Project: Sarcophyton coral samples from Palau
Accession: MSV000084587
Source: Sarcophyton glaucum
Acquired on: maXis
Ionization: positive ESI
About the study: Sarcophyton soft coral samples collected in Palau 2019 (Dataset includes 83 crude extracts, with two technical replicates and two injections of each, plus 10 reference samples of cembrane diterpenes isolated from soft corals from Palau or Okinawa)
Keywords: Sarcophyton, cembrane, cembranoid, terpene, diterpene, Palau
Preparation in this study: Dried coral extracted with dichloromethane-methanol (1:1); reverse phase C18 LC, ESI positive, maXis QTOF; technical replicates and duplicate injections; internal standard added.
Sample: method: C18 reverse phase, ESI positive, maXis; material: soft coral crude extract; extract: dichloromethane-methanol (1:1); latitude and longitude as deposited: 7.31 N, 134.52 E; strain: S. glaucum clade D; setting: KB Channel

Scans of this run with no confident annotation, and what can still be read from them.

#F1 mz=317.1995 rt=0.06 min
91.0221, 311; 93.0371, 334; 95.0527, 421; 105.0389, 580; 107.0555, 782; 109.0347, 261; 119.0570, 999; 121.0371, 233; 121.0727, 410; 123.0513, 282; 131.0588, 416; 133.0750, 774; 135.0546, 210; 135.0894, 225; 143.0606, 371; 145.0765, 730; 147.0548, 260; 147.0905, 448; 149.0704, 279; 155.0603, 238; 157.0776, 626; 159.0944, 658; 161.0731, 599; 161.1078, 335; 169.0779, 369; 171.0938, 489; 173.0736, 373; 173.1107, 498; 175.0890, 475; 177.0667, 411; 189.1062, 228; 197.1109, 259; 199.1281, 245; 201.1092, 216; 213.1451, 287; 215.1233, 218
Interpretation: Fragments with one fitting formula: 161.1078 C10H13N2+, 143.0606 C9H7N2+. No formula scored well. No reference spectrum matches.

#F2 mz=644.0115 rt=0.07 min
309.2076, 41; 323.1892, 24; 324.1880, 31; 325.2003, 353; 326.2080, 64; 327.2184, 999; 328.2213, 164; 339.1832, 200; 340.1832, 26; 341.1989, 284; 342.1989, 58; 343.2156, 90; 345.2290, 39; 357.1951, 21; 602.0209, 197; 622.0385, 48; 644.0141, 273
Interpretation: Likely inorganic or metal-containing ion. This scan alone may not settle the call. Estimated probability 0.78.

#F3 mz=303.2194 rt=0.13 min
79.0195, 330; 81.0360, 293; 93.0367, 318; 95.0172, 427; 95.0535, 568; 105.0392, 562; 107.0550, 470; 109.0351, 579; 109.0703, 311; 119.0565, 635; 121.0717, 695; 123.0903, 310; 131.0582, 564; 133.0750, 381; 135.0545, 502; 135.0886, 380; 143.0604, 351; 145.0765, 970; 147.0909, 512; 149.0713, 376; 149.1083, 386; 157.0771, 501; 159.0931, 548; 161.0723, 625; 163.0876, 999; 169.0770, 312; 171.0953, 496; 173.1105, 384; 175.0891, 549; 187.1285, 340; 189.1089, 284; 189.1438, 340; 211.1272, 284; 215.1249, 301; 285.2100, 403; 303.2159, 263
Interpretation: Fragments with one fitting formula: 143.0604 C9H7N2+. No formula scored well. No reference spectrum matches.

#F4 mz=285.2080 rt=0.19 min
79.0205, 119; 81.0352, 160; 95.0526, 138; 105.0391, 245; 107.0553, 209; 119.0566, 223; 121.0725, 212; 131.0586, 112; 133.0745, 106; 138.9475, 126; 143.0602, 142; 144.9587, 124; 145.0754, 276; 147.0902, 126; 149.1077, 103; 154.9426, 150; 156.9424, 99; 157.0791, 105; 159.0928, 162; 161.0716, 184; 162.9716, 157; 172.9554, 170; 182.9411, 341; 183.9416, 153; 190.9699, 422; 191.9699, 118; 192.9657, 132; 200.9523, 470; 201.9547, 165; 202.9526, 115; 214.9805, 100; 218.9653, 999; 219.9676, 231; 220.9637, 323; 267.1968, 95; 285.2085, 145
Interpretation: Likely inorganic or metal-containing ion. This scan alone may not settle the call. Estimated probability 0.78.

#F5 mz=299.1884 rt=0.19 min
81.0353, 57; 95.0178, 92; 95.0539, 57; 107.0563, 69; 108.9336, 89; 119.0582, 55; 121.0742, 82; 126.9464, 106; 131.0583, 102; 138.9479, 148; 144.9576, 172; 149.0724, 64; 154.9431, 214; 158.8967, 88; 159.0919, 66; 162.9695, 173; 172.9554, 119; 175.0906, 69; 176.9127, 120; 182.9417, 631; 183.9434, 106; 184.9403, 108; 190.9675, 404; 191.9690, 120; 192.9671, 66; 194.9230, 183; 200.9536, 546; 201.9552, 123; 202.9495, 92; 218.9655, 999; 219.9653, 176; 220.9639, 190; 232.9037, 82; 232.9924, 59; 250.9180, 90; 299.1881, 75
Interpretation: Likely inorganic or metal-containing ion. Estimated probability 0.80.

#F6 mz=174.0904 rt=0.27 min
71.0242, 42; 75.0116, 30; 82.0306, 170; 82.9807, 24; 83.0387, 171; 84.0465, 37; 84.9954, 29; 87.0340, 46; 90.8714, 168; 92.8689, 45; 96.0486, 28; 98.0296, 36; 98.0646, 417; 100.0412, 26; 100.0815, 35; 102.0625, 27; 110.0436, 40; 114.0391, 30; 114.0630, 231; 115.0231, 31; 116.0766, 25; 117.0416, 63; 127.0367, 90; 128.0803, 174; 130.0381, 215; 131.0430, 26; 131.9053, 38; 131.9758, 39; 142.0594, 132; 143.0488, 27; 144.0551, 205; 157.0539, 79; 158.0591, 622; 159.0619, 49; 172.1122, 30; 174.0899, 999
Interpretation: Fragments with one fitting formula: 144.0551 C8H6N3+. No formula scored well. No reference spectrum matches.

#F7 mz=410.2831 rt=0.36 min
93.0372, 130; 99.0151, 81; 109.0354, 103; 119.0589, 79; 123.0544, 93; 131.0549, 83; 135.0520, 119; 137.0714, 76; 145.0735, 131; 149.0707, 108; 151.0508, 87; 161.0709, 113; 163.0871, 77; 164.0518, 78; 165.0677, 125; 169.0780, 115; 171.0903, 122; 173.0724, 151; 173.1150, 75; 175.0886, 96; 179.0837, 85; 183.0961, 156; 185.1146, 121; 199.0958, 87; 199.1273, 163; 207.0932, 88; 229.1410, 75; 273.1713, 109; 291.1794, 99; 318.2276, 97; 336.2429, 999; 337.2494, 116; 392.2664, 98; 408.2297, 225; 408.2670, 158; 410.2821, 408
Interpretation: Fragments with one fitting formula: 137.0714 C7H9N2O+. No formula scored well. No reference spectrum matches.

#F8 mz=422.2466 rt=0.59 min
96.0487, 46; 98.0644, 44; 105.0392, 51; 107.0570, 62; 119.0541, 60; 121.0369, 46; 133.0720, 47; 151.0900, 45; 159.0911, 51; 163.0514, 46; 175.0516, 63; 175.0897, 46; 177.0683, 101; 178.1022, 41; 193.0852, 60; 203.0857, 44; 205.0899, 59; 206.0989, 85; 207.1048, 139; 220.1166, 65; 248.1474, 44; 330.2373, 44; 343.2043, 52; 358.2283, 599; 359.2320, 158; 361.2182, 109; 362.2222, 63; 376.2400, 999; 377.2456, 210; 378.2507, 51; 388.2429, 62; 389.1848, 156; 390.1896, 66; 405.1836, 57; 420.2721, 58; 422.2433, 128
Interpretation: Mass differences fit CH2O2 to 376.2400. No formula scored well. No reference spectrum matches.

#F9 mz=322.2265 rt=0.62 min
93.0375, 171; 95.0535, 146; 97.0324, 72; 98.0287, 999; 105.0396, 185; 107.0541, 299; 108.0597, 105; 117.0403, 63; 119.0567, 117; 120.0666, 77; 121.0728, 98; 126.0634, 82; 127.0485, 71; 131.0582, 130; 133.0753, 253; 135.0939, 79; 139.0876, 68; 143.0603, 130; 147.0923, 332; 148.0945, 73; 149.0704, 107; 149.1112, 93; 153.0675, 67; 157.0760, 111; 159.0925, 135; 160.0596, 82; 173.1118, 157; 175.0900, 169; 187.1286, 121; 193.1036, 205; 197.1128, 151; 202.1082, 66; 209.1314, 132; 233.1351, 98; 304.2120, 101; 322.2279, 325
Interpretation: Fragments with one fitting formula: 157.0760 C10H9N2+, 143.0603 C9H7N2+. No formula scored well. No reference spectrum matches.

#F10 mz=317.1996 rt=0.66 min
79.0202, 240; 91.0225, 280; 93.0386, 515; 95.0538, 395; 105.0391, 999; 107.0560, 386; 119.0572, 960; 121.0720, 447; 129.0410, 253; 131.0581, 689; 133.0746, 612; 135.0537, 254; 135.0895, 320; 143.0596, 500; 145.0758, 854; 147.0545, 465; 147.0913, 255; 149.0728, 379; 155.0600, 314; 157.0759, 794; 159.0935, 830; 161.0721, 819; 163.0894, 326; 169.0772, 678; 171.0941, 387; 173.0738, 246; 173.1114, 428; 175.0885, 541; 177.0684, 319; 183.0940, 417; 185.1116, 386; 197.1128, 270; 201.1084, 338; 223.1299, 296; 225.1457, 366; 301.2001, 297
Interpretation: Fragments with one fitting formula: 157.0759 C10H9N2+. No formula scored well. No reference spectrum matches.

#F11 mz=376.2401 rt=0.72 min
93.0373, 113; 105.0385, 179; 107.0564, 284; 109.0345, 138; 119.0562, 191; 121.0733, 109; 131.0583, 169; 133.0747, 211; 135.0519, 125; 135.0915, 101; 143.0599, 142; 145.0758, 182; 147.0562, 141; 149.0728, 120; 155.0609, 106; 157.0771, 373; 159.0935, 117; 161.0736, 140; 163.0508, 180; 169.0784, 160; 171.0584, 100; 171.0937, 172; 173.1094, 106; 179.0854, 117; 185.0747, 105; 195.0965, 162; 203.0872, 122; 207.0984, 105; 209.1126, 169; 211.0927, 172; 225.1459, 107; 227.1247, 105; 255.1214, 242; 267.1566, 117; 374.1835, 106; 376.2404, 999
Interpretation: Fragments with one fitting formula: 155.0609 C10H7N2+, 143.0599 C9H7N2+, 135.0915 C8H11N2+. No formula scored well. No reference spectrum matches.

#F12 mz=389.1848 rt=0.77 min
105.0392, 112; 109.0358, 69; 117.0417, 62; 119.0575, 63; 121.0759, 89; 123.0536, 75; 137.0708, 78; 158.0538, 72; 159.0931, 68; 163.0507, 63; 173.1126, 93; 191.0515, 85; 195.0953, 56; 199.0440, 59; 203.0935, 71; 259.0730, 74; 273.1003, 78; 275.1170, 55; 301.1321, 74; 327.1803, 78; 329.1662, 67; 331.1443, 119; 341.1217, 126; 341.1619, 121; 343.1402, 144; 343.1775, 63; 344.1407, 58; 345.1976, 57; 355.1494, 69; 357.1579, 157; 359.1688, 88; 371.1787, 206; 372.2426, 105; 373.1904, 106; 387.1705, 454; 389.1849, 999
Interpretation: Mass differences fit CH4O to 357.1579, CH2O2 to 343.1775. Fragments with one fitting formula: 137.0708 C7H9N2O+. No formula scored well. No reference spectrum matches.

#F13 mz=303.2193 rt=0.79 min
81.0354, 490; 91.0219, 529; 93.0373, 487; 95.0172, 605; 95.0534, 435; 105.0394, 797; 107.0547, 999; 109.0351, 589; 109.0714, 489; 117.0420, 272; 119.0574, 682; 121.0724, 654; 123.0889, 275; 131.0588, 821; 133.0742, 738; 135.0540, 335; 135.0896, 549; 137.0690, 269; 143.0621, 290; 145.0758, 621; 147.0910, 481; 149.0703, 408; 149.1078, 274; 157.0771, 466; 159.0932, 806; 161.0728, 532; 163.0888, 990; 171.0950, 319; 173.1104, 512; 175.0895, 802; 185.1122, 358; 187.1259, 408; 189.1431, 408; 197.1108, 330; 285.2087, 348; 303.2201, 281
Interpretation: Mass differences fit H2O to 285.2087. Fragments with one fitting formula: 149.1078 C9H13N2+. No formula scored well. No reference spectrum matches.

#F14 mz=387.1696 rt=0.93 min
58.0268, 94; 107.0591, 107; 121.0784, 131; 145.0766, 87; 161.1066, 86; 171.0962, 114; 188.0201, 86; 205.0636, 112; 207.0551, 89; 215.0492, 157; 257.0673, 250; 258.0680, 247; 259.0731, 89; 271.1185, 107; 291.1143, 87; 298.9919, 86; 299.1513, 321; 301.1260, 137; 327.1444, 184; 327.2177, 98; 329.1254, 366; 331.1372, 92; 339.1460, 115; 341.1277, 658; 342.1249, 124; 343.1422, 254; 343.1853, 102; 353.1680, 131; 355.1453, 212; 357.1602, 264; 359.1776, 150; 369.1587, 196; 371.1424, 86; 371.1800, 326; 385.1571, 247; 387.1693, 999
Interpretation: Mass differences fit H2O to 369.1587, C2H6O to 341.1277. No formula scored well. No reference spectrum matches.

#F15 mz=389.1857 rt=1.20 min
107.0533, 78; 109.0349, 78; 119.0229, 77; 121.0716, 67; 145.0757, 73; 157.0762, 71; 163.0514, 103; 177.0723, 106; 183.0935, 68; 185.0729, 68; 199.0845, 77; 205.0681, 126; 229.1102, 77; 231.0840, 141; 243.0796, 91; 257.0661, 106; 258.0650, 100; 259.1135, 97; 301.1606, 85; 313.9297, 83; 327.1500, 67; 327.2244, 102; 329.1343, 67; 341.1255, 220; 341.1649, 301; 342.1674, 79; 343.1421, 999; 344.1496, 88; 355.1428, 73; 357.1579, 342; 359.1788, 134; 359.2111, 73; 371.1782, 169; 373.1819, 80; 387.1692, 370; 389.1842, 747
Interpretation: Mass differences fit CH4O to 357.1579, C2H6O to 343.1421. Fragments with one fitting formula: 157.0762 C10H9N2+. No formula scored well. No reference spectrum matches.

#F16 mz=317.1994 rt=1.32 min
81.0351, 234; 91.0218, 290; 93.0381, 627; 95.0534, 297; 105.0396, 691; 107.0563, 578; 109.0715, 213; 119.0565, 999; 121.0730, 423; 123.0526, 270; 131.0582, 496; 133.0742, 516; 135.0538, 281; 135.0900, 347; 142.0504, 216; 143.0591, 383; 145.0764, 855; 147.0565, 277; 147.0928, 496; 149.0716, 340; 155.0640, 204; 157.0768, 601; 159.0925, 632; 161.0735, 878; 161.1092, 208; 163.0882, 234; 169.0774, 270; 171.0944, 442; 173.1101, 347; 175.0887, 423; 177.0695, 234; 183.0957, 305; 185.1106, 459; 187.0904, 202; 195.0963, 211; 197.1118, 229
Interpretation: No formula scored well. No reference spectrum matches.
